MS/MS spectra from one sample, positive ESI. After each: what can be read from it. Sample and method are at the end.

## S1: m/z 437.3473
119.085/0.023 (C9H11+);123.117/0.027 (C9H15+);135.118/0.045 (C10H15+);137.136/0.038;147.113/0.024;149.098/0.040 (C10H13O+);149.129/0.023;173.133/0.023 (C13H17+);191.187/0.033;233.195/0.026;
235.176/0.055;287.240/0.052 (C20H31O+);419.336/0.037 (C30H43O+);437.347/1.000 (C30H45O2+ (precursor))
ID: The ion is C30H45O2+. A better scan would help confirm this. Confidence 0.96. Elutes at 8.9 min.
Structure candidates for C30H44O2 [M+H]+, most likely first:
  CC1CCC2(C)CCC3(C)C(=CC(=O)C4C5(C)C=CC(=O)C(C)(C)C5CCC43C)C2C1C (in silico) 8%
  CC1(C)CCC2(C)CCC3(C)C(=CC(=O)C4C5(C)C=CC(=O)C(C)(C)C5CCC43C)C2C1 (in silico) 8%
  other 84%

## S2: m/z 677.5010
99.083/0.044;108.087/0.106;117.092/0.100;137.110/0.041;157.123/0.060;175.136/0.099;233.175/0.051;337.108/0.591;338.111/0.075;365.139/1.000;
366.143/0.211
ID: Best ion formula, uncertain: C37H70N2NaO7+. A better scan would help confirm this. Elutes at 9.0 min.

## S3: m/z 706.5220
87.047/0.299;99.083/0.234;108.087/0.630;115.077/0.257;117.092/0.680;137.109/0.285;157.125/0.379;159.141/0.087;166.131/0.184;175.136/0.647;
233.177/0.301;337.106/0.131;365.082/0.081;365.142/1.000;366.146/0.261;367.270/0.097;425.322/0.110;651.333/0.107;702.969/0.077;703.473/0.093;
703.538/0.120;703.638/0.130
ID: Best ion formula, uncertain: C41H73NO6P+. This ion alone may not settle the call. Elutes at 9.2 min.

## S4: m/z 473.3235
249.035/0.069;249.070/0.232;251.051/0.104;305.134/0.601 (C17H22O3P+);306.135/0.120;307.118/0.058;337.109/0.079;361.197/1.000 (C21H30O3P+);362.202/0.210;363.192/0.064;
417.257/0.162 (C25H38O3P+);418.266/0.081;471.338/0.051;473.320/0.083 (C29H46O3P+ (precursor))
ID: Best ion formula, uncertain: C29H46O3P+. A better scan would help confirm this. Confidence 0.75. Elutes at 9.3 min.
Structure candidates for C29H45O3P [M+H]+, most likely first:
  CC(C)(C)c1ccc(OP(C)(=O)Oc2ccc(C(C)(C)C)cc2C(C)(C)C)c(C(C)(C)C)c1 18%
  bis(2,4-ditert-butylphenyl) methyl phosphite, COP(Oc1ccc(C(C)(C)C)cc1C(C)(C)C)Oc1ccc(C(C)(C)C)cc1C(C)(C)C 10%
  Cc1cc(C(C)(C)C)c(OP(O)Oc2ccc(C(C)(C)C)cc2C(C)(C)C)c(C(C)(C)C)c1 8%
  other 64%

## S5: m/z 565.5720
158.045/0.067;281.298/0.196 (C18H37N2+);282.283/0.882;283.285/0.152;299.309/0.333 (C18H39N2O+);300.311/0.063;309.326/0.079 (C20H41N2+);310.314/1.000 (C20H40NO+);311.318/0.200;327.342/0.220;
337.099/0.049;565.571/0.160 (C36H73N2O2+ (precursor))
ID: Tentatively N-[2-(hexadecanoylamino)ethyl]octadecanamide, CCCCCCCCCCCCCCCCCC(=O)NCCNC(=O)CCCCCCCCCCCCCCC or a related isomer (C36H72N2O2, [M+H]+). A better scan would help confirm this. Confidence 0.67. Elutes at 9.3 min.
Structure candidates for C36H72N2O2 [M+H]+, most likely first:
  N-[2-(hexadecanoylamino)ethyl]octadecanamide, CCCCCCCCCCCCCCCCCC(=O)NCCNC(=O)CCCCCCCCCCCCCCC 67%
  other 33%

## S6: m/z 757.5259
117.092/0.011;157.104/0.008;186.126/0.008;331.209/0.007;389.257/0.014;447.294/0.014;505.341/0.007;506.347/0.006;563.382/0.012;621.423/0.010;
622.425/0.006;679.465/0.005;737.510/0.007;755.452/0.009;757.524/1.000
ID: Best ion formula, uncertain: C42H75N2NaO6P+. This ion alone may not settle the call. Elutes at 9.4 min.

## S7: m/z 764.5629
79.068/0.090;87.046/0.312 (C4H7O2+);97.066/0.056 (C6H9O+);99.082/0.327 (C6H11O+);108.087/1.000;115.077/0.392 (C6H11O2+);117.091/0.950 (C6H13O2+);137.109/0.349;157.124/0.368 (C9H17O2+);166.128/0.220;
175.135/0.901 (C9H19O3+);176.137/0.096;204.157/0.086 (C10H22NO3+);231.166/0.057;233.179/0.322;234.185/0.058;291.218/0.122;309.234/0.111;337.108/0.074;350.262/0.054;
367.276/0.132;425.318/0.129 (C25H46O3P+)
ID: Best ion formula, uncertain: C44H79NO7P+. A better scan would help confirm this. Confidence 0.65. Elutes at 9.6 min.

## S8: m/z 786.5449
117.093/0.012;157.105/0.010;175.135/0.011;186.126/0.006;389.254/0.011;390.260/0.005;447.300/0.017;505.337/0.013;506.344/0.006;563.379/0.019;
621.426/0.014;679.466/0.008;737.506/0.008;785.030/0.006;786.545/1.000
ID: Best ion formula, uncertain: C44H78NNaO7P+. This ion alone may not settle the call. Elutes at 9.6 min.

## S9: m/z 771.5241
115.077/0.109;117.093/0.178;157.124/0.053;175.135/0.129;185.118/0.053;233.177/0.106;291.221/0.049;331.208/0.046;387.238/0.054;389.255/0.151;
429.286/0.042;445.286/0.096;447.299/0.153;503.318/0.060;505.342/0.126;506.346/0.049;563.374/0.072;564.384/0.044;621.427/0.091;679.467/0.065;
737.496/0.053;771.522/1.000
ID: Low-mass fragments fit 157.124 C9H17O2+, 117.093 C6H13O2+. Elutes at 9.7 min.

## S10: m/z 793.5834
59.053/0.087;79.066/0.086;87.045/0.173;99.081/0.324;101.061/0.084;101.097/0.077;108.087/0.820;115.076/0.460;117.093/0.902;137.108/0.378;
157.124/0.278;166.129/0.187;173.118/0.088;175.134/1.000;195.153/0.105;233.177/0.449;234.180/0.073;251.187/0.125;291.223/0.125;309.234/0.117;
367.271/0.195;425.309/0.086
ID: Low-mass fragments fit 157.124 C9H17O2+, 87.045 C4H7O2+. Elutes at 9.8 min.

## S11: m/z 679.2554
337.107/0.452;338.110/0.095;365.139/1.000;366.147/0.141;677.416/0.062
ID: Formula candidates: C40H39O10+ (92% of fragment height). Elutes at 9.9 min.

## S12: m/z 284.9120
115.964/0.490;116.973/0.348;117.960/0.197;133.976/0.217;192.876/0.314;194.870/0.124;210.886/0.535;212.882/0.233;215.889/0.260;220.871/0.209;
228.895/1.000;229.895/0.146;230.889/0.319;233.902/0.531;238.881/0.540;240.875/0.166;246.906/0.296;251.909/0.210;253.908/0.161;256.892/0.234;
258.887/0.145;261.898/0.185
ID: Reads as inorganic or metal-containing ion. Confidence 0.80. Elutes at 10.2 min.

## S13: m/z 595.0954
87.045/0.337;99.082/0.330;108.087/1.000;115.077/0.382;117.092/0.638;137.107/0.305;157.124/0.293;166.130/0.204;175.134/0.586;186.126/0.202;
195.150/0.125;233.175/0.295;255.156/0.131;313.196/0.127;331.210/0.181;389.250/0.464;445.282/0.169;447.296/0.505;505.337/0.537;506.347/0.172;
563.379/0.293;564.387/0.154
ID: Low-mass fragments fit 87.045 C4H7O2+. Elutes at 10.4 min.

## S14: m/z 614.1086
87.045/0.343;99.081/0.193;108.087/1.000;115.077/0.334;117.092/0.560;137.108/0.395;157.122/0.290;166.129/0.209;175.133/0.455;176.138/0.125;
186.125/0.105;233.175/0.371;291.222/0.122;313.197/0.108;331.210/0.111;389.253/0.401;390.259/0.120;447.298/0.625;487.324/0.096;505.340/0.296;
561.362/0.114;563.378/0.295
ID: Low-mass fragments fit 137.108 C8H13N2+, 87.045 C4H7O2+. Elutes at 10.7 min.

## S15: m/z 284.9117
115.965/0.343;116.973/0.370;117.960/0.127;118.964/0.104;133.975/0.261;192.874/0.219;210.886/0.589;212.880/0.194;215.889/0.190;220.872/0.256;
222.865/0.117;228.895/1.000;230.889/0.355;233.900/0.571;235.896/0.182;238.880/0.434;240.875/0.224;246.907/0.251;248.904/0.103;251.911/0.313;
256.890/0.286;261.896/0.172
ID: Reads as inorganic or metal-containing ion. Confidence 0.80. Elutes at 10.8 min.

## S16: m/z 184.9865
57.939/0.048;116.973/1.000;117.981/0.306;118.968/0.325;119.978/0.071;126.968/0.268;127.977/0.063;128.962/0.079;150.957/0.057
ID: Reads as inorganic or metal-containing ion. Confidence 0.80. Elutes at 10.9 min.

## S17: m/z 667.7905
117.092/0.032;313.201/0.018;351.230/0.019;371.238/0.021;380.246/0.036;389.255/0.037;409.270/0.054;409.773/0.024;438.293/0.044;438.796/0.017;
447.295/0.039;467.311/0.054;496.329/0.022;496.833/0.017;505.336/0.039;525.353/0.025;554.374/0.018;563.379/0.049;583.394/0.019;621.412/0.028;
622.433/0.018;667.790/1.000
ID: No confident match or formula. Elutes at 11.1 min.

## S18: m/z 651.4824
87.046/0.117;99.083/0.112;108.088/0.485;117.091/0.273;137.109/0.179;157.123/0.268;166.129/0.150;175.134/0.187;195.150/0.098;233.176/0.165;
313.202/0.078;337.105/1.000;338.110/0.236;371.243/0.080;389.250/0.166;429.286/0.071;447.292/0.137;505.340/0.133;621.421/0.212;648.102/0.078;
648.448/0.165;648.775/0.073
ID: Low-mass fragments fit 137.109 C8H13N2+, 87.046 C4H7O2+. Elutes at 11.2 min.

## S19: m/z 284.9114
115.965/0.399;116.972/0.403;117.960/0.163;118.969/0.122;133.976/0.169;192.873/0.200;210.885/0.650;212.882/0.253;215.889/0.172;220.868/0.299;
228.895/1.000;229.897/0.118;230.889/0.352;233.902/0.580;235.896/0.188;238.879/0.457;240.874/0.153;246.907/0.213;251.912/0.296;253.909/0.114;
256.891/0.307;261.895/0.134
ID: Reads as inorganic or metal-containing ion. Confidence 0.80. Elutes at 11.3 min.

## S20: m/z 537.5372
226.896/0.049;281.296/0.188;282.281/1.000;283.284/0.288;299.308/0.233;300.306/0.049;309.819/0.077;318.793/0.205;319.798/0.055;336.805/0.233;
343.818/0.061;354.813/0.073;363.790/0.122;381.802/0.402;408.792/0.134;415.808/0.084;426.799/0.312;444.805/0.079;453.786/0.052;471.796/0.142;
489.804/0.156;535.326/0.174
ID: Tentatively N-[2-(hexadecanoylamino)ethyl]hexadecanamide, CCCCCCCCCCCCCCCC(=O)NCCNC(=O)CCCCCCCCCCCCCCC or a related isomer (C34H68N2O2, [M+H]+). Some main peaks are unassigned, so the spectrum may be mixed. Elutes at 11.3 min.

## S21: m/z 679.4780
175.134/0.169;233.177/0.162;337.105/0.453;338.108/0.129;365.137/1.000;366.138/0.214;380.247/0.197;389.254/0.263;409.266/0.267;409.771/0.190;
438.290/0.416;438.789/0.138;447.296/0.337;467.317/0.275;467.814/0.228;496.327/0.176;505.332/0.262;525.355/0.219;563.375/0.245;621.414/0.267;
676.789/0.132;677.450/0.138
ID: Unassigned. Elutes at 11.4 min.

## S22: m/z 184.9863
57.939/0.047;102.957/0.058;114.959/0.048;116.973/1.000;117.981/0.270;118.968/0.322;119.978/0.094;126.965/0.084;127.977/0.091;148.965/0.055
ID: Reads as inorganic or metal-containing ion. Confidence 0.80. Elutes at 11.6 min.

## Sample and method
Source: Homo sapiens
MS platform: maXis
Preparation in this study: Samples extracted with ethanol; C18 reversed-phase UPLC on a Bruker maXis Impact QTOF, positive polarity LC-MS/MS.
Material: skin swab
Clinical group: healthy late preterm infant
Method: C18 RP-UPLC maXis Impact positive mode
Repository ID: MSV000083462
